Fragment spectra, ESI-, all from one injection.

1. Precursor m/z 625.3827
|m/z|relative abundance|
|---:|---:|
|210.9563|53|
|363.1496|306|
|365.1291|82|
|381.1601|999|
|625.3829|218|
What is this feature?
Formula candidates: C31H61O8S2-, score 0.85. The first would be C31H62O8S2 as [M-H]-. If C31H61O8S2-: fragments: 381.1601 C16H29O8S-, 365.1291 C15H25O8S-, 363.1496 C16H27O7S-, 210.9563 C4H3O8S-. Elutes at 16.2 min. Collision energy 40.

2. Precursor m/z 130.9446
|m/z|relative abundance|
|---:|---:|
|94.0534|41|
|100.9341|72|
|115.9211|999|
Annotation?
Likely inorganic or metal-containing ion. A better scan would help confirm this. Confidence 0.78. Elutes at 16.2 min. Collision energy 40.

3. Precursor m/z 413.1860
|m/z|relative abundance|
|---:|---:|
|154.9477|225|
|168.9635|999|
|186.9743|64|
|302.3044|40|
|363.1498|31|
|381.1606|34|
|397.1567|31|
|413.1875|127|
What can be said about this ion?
Formula candidates: C17H33O9S-, score 0.37. Elutes at 16.2 min. Collision energy 40.

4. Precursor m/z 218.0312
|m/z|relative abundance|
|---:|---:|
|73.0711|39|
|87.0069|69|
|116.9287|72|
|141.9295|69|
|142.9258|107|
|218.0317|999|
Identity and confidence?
Likely inorganic or metal-containing ion. Confidence 0.65. Elutes at 16.2 min. Collision energy 40.

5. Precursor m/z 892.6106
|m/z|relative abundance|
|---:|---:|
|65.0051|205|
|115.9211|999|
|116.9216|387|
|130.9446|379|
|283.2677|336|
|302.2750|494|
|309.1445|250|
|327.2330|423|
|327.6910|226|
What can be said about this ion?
The ion is C50H87NO10P-. A better scan would help confirm this. Much of the strong signal is not assigned to this ion. Elutes at 16.2 min. Collision energy 40.

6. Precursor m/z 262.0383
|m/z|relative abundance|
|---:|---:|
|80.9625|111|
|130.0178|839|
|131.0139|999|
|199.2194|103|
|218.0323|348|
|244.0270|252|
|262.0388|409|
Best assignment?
Likely metal adduct ion. Confidence 0.60. Elutes at 16.2 min. Collision energy 40.

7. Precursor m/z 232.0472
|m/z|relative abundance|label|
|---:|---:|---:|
|59.0140|999|C2H3O2-|
|96.9149|73||
|126.9402|76||
|232.0480|571|C8H10NO7- (precursor)|
Which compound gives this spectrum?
Ion formula probably C8H10NO7-. A better scan would help confirm this. Confidence 0.78. Elutes at 16.3 min. Collision energy 40.
Structure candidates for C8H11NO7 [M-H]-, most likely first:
- 0.17 2,3-diacetyloxy-4-amino-4-oxobutanoic acid, CC(=O)OC(C(N)=O)C(OC(C)=O)C(=O)O
- 0.04 CC(=O)OC1COC2C(O[N+](=O)[O-])COC12
- 0.79 something else

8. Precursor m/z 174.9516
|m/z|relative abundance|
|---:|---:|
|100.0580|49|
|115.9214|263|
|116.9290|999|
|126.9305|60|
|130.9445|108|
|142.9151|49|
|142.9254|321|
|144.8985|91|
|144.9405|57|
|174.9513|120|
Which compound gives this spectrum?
Likely inorganic or metal-containing ion. Confidence 0.80. The spectrum may be mixed. Elutes at 16.3 min. Collision energy 40.

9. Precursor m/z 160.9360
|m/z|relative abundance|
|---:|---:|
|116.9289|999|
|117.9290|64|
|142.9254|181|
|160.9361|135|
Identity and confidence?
Likely inorganic or metal-containing ion. Confidence 0.80. Elutes at 16.3 min. Collision energy 40.

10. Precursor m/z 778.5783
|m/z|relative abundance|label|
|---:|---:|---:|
|78.9593|288|O3P-|
|118.9571|226||
|255.2339|856|C16H31O2-|
|281.2489|795|C18H33O2-|
|302.2732|442||
|302.3130|485||
|331.2664|999||
|485.4406|241||
|778.5698|363|C45H81NO7P- (precursor)|
Annotation?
Ion formula probably C45H81NO7P-. Likely class: Glycerophospholipids. A better scan would help confirm this. Confidence 0.74. Elutes at 16.3 min. Collision energy 40.

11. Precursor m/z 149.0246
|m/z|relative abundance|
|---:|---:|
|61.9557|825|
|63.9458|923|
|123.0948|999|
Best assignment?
Ion formula probably C8H5O3-. Elutes at 16.3 min. Collision energy 40.

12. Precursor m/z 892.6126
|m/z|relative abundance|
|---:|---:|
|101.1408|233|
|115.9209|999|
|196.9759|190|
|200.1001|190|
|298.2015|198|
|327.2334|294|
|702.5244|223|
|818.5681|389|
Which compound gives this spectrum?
Ion formula probably C50H87NO10P-. A better scan would help confirm this. Much of the strong signal is not assigned to this ion. Elutes at 16.3 min. Collision energy 40.

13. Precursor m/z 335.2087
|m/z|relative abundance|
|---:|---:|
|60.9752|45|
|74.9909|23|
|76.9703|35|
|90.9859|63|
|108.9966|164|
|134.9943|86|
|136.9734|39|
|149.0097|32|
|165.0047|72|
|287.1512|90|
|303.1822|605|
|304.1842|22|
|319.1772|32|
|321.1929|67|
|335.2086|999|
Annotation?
Mass differences fit CH4O to 303.1822. Formula candidates: C16H31O7-, score 0.75. The first would be C16H32O7 as [M-H]-. If C16H31O7-: main product ions: 321.1929 C15H29O7-, 319.1772 C15H27O7-, 303.1822 C15H27O6-, 287.1512 C14H23O6-, 165.0047 C4H5O7-, 149.0097 C4H5O6-, 136.9734 C2HO7-, 134.9943 C3H3O6-. Elutes at 16.3 min. Collision energy 40.

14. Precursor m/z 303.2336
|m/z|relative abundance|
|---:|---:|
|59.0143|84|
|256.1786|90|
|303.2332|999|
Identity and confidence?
Ion formula probably C20H31O2-. A better scan would help confirm this. Elutes at 16.3 min. Collision energy 40.

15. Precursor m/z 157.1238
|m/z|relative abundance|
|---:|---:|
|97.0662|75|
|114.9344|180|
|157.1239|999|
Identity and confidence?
Likely formula C9H18O2 ([M-H]-, ion C9H17O2-). Elutes at 16.3 min. Collision energy 40.

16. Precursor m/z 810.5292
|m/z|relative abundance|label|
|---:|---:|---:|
|78.9593|999|O3P-|
|101.1391|277||
|129.9098|321||
|266.0080|322|C7H9NO8P-|
|283.2656|700|C18H35O2-|
|286.9379|279||
|302.2817|411||
|723.5030|593||
What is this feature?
The ion is C44H77NO10P-. Likely class: Glycerophospholipids. A better scan would help confirm this. Confidence 0.97. Elutes at 16.3 min. Collision energy 40.

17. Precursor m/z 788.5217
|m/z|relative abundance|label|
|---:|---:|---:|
|59.0141|101|C2H3O2-|
|78.9594|584|O3P-|
|96.9696|61|H2O4P-|
|140.0124|88|C2H7NO4P-|
|151.9647|41||
|152.9964|223|C3H6O5P-|
|196.0388|37||
|229.1963|50|C17H25-|
|281.2496|999|C18H33O2-|
|283.2415|195||
|283.2668|245||
|327.2336|952|C22H31O2-|
|419.2569|139|C21H40O6P-|
|437.2668|56||
|478.2907|150||
|500.1043|36||
|701.5138|232||
|788.5282|337|C45H75NO8P- (precursor)|
Best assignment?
Likely formula C45H76NO8P ([M-H]-, ion C45H75NO8P-). Likely class: Glycerophospholipids. Confidence 0.73. Elutes at 16.3 min. Collision energy 40.

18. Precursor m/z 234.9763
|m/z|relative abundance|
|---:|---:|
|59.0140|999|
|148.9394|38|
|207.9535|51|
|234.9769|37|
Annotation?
Formula candidates: C6H4ClN2O6-, score 0.11. Elutes at 16.3 min. Collision energy 40.

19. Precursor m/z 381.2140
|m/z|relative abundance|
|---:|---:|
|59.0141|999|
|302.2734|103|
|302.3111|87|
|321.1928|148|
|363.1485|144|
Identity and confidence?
Mass differences fit C2H4O2 to 321.1928. Formula candidates: C17H33O9-, score 0.69. If C17H33O9-: assigned ions: 321.1928 C15H29O7-, 59.0141 C2H3O2-. Elutes at 16.3 min. Collision energy 40.

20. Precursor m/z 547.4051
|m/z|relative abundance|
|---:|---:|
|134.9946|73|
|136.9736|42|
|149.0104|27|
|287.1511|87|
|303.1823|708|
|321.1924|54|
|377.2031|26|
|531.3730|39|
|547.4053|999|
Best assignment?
Formula candidates: C30H59O6S-, score 0.39. Elutes at 16.3 min. Collision energy 40.

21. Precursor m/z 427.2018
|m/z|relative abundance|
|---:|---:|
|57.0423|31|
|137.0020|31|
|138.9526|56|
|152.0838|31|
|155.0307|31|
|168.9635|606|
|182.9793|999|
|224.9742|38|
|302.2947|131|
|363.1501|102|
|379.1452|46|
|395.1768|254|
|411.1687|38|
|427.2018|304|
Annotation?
Mass differences fit CH4O to 395.1768. Formula candidates: C18H35O9S-, score 0.31. Elutes at 16.3 min. Collision energy 40.

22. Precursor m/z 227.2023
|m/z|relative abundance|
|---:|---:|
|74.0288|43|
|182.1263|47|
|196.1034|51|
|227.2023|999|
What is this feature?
The ion is C14H27O2-. May be an in-source fragment. Elutes at 16.3 min. Collision energy 40.

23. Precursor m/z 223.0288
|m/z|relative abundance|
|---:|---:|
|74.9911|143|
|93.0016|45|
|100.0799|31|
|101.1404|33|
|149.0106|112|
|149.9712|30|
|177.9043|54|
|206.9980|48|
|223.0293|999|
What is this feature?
Ion formula probably C7H11O6S-. May be an in-source fragment. Elutes at 16.3 min. Collision energy 40.

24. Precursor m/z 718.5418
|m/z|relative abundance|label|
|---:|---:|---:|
|78.9596|232|O3P-|
|98.0129|107||
|119.8400|110||
|170.0412|111||
|255.2342|999|C16H31O2-|
|263.1274|108||
|283.2661|246||
|302.2996|404||
|316.7318|112||
|370.7470|123||
|620.2180|123||
|718.5360|309|C39H77NO8P- (precursor)|
Annotation?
Likely formula C39H78NO8P ([M-H]-, ion C39H77NO8P-). Likely class: Glycerophospholipids. Confidence 0.74. Elutes at 16.4 min. Collision energy 40.

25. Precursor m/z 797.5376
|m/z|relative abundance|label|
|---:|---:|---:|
|59.0017|375||
|73.0751|377||
|78.9591|566|O3P-|
|283.2648|843|C18H35O2-|
|302.3082|849||
|303.2343|866|C20H31O2-|
|411.8271|454||
|797.5329|999|C44H78O10P- (precursor)|
What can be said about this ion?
Likely formula C44H79O10P ([M-H]-, ion C44H78O10P-). Likely class: Glycerophospholipids. A better scan would help confirm this. Confidence 0.82. Elutes at 16.4 min. Collision energy 40.

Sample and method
Organism or sample type: Mus musculus
Mass spectrometer: Thermo Q Exactive HF hybrid Orbitrap
Sample metadata: material: anterior cingulate cortex; genotype: wild type; strain: C57 (wild-type control for Shank3b); sample source: Anterior Cingulate Cortex; treatment: WT
Data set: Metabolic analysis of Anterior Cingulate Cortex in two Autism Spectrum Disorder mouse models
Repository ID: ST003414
